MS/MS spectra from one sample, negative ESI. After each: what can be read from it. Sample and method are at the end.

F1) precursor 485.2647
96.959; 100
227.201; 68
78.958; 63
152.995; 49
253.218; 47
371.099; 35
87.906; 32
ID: Likely formula C23H45O7P ([M+Na-2H]-, ion C23H43NaO7P-). Another ion of the same compound would help confirm this. Estimated probability 0.73. RT = 539 s CE 40.
Peak formulas, by exact mass: 78.958: O3P-; 227.201: C14H27O2-; 253.218: C16H29O2-

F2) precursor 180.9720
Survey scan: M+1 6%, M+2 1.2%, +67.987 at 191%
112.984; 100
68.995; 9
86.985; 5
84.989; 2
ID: Reads as inorganic or metal-containing ion. Estimated probability 0.80. RT = 539 s CE 40.

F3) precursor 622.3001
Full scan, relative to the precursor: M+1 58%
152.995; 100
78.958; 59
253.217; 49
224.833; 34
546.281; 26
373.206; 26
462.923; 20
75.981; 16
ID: Probably PS 22:2;O2, C28H50NO12P, as [M-H]-. Estimated probability 0.73. RT = 539 s CE 40.
Peak formulas, by exact mass: 78.958: O3P-; 152.995: C3H6O5P-; 253.217: C16H29O2-; 546.281: C26H45NO9P-

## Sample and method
Species: Edwardsiella tarda
Acquired on: Agilent 6470A
Treatment: exogenous L-arginine
Time: 5 h
Material: Bacterial cells
Medium: M9 minimal medium
Strain: ATCC 15947
Sample metadata: sample source: Wild-type
Project: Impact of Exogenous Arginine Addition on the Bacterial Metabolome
